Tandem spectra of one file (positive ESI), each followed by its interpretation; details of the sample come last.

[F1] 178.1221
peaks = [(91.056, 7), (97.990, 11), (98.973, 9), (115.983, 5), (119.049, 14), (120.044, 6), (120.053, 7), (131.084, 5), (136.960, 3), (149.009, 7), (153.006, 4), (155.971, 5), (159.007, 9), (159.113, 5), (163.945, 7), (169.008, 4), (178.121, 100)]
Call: Best ion formula, uncertain: C11H16NO+. It comes off at 6.0 min.

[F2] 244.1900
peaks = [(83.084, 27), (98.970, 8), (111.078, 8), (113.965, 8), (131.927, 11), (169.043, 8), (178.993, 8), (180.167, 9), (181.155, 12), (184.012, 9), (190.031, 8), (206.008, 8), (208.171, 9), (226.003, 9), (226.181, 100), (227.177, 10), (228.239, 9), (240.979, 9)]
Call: Likely formula C13H25NO3 ([M+H]+, ion C13H26NO3+). Confidence 0.76. It comes off at 6.0 min.
Assigned peaks: 83.084 = C6H11+; 226.181 = C13H24NO2+ loss of H2O

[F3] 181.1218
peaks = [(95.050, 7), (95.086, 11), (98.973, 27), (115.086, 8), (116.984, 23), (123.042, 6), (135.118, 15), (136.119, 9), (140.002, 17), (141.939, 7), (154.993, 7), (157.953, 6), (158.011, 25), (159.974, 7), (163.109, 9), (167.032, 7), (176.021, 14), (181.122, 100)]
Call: Likely formula C11H16O2 ([M+H]+, ion C11H17O2+). It comes off at 6.1 min.

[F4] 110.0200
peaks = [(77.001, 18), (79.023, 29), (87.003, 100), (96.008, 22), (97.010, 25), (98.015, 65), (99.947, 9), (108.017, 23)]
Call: Probably not a sample metabolite as such: magnesium adduct ion, MgC2H7O2Na+. This scan alone may not settle the call. Confidence 0.80. It comes off at 6.1 min.

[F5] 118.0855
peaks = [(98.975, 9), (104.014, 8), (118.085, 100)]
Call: Best ion formula, uncertain: C5H12NO2+. This scan alone may not settle the call. It comes off at 6.2 min.

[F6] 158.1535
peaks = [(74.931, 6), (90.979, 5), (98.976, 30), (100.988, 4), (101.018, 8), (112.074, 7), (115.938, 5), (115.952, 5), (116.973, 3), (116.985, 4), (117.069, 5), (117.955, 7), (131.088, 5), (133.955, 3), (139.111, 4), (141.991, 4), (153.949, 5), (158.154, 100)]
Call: Best ion formula, uncertain: C9H20NO+. This scan alone may not settle the call. It comes off at 6.4 min.

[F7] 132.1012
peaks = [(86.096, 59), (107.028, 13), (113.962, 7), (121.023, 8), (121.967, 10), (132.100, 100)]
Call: Neutral losses: CH2O2 to 86.096. Candidate ion formulas, none certain: C6H14NO2+ 0.17. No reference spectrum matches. It comes off at 6.4 min.

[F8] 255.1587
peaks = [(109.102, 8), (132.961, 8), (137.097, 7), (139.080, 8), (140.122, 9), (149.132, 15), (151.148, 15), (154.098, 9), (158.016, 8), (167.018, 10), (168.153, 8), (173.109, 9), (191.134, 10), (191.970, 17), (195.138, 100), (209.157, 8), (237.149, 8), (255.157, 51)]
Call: Best ion formula, uncertain: C14H23O4+. Confidence 0.81. It comes off at 6.6 min.
Assigned peaks: 109.102 = C8H13+; 137.097 = C9H13O+; 149.132 = C11H17+; 151.148 = C11H19+; 195.138 = C12H19O2+ loss of C2H4O2; 237.149 = C14H21O3+ loss of H2O; 255.157 = precursor

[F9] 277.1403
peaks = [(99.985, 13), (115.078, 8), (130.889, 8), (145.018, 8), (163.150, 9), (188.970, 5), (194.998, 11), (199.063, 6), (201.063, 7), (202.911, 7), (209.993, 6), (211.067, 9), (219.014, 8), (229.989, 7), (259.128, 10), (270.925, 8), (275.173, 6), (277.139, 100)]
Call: Best ion formula, uncertain: C14H22NaO4+. This ion alone may not settle the call. It comes off at 6.6 min.

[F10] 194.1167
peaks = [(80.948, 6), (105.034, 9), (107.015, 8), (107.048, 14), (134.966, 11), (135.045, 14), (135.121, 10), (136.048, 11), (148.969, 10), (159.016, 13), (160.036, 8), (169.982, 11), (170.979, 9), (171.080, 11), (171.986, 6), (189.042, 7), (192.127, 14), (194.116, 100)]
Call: Best ion formula, uncertain: C11H16NO2+. It comes off at 6.7 min.

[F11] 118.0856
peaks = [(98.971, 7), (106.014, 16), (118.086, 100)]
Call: Best ion formula, uncertain: C5H12NO2+. This scan alone may not settle the call. It comes off at 6.8 min.

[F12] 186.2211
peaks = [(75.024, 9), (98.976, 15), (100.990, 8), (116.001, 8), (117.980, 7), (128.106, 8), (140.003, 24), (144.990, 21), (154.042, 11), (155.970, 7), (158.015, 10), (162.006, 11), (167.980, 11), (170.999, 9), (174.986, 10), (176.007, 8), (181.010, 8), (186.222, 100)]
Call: Best ion formula, uncertain: C12H28N+. Much of the strong signal is not assigned to this ion. It comes off at 6.8 min.

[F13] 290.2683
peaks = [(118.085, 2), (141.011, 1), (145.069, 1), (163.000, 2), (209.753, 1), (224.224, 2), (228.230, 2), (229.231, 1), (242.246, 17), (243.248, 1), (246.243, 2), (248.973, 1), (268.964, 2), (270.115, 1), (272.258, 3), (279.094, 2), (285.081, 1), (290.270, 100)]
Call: Likely formula C16H35NO3 ([M+H]+, ion C16H36NO3+). Confidence 0.78. It comes off at 6.9 min.
Assigned peaks: 118.085 = C5H12NO2+; 228.230 = C14H30NO+ loss of C2H6O2; 242.246 = C15H32NO+ loss of CH4O2; 246.243 = C14H32NO2+ loss of C2H4O; 272.258 = C16H34NO2+ loss of H2O; 290.270 = precursor

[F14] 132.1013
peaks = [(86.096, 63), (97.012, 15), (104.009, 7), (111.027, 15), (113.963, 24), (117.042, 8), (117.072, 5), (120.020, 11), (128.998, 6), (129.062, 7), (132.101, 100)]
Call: Composition C6H14NO2+; not identified further. This scan alone may not settle the call. It comes off at 6.9 min.

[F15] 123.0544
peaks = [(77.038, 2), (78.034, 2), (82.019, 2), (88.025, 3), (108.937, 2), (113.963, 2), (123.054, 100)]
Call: Best ion formula, uncertain: C6H7N2O+. This scan alone may not settle the call. It comes off at 7.1 min.

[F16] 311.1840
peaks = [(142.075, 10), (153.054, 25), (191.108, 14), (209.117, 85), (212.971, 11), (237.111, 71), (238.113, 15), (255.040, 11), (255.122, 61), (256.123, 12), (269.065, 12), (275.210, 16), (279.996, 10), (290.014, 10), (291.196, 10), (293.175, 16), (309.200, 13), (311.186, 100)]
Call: Best ion formula, uncertain: C17H27O5+. This scan alone may not settle the call. Confidence 0.77. It comes off at 7.1 min.
Assigned peaks: 153.054 = C8H9O3+; 191.108 = C12H15O2+; 209.117 = C12H17O3+; 237.111 = C13H17O4+ loss of C4H10O; 255.122 = C13H19O5+ loss of C4H8; 293.175 = C17H25O4+ loss of H2O; 311.186 = precursor

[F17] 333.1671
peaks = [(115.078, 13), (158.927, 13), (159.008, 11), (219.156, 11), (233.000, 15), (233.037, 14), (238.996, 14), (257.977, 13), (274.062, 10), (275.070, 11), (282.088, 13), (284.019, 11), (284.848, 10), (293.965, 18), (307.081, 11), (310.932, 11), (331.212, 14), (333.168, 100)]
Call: Best ion formula, uncertain: C17H26NaO5+. This ion alone may not settle the call. Much of the strong signal is not assigned to this ion. It comes off at 7.1 min.

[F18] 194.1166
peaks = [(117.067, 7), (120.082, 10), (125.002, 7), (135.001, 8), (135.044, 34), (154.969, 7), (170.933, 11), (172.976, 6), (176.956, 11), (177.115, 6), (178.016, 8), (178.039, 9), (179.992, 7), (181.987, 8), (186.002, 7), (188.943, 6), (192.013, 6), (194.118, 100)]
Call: Best ion formula, uncertain: C11H16NO2+. This scan alone may not settle the call. It comes off at 7.2 min.

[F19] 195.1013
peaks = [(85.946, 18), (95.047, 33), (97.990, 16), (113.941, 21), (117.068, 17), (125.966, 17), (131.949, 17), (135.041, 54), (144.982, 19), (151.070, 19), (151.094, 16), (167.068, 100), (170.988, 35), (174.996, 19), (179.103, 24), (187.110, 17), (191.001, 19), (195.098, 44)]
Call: Best ion formula, uncertain: C11H15O3+. It comes off at 7.5 min.

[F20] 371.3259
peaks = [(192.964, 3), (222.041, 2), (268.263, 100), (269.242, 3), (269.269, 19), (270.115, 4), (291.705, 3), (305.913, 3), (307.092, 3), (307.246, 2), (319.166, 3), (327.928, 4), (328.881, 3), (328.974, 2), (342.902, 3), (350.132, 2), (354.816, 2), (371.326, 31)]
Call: Best ion formula, uncertain: C21H43N2O3+. This scan alone may not settle the call. Confidence 0.81. It comes off at 7.6 min.
Assigned peaks: 268.263 = C17H34NO+; 371.326 = precursor

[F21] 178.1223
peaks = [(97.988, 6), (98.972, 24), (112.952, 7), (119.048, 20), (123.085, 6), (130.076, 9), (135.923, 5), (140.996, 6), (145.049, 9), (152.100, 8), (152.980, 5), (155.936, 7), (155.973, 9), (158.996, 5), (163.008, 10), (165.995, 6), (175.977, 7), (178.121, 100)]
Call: Composition C11H16NO+; not identified further. This scan alone may not settle the call. It comes off at 7.6 min.

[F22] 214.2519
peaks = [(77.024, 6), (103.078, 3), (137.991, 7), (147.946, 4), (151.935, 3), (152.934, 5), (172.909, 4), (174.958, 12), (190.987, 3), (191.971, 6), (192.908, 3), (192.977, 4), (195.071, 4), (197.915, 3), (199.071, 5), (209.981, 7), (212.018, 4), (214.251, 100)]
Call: Best ion formula, uncertain: C14H32N+. This scan alone may not settle the call. It comes off at 7.7 min.

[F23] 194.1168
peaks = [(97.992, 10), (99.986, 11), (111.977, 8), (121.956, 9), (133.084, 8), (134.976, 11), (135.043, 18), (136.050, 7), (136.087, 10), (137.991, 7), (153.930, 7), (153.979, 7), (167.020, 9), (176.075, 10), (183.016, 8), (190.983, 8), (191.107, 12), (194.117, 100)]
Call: Composition C11H16NO2+; not identified further. This scan alone may not settle the call. It comes off at 7.8 min.

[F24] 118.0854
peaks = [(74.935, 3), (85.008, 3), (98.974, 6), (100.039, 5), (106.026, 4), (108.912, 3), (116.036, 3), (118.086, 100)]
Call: Best ion formula, uncertain: C5H12NO2+. This scan alone may not settle the call. It comes off at 7.8 min.

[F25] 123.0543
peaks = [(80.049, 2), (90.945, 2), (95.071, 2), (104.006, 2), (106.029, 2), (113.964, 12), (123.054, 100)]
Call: Composition C6H7N2O+; not identified further. This scan alone may not settle the call. It comes off at 8.0 min.

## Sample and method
MS platform: maXis
Study design: Untargeted metabolomics of mouse tissues (feces, cecum, small and fetal intestine, placenta, brain) in a murine model of autism. Dams were given Streptococcus or saline, and PIC or saline control treatments, and offspring and maternal samples were profiled.
Run type: pooled QC
Data set: CalTech murine model autism study
Tags: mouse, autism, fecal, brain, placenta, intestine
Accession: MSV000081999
